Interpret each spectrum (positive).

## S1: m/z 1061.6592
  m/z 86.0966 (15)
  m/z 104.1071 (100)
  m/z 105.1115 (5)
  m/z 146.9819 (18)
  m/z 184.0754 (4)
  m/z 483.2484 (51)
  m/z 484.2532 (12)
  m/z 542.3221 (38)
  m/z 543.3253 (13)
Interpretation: Likely the lipid LPC 18:2 (C26H50NO7P, [2M+Na]+). Another ion of the same compound would help confirm this. (p = 0.78). Eluted at 303 s.
Fragment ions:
- 86.0966 = C5H12N+
- 104.1071 = C5H14NO+
- 146.9819 = C2H5NaO4P+
- 184.0754 = C12H10NO+

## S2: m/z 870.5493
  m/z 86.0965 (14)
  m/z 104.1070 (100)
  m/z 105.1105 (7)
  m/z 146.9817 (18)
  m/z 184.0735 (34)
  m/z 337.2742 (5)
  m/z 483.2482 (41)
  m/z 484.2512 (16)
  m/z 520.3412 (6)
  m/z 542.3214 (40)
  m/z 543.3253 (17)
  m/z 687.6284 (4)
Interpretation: Low-mass fragments fit 104.1070 C5H14NO+, 86.0965 C5H12N+. Eluted at 301 s.

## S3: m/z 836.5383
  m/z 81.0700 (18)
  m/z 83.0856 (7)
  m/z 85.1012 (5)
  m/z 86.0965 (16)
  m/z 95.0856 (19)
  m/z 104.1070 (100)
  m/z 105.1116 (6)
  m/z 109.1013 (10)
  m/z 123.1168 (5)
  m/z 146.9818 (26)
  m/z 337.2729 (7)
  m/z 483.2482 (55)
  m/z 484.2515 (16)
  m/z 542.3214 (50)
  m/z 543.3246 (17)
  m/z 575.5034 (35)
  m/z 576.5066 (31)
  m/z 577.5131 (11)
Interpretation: Low-mass fragments fit 123.1168 C9H15+, 109.1013 C8H13+, 104.1070 C5H14NO+, 95.0856 C7H11+, 86.0965 C5H12N+, 83.0856 C6H11+, 81.0700 C6H9+. Eluted at 303 s.

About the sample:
Organism or sample type: Zea mays with Bacillus subtilis
MS platform: Q-Exactive
Preparation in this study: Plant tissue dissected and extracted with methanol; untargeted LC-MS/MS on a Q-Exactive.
Treatment: Bacillus subtilis inoculation
Extract: methanol
Material: corn plant tissue
Dataset: Corn-Bacillus Interaction V
Keywords: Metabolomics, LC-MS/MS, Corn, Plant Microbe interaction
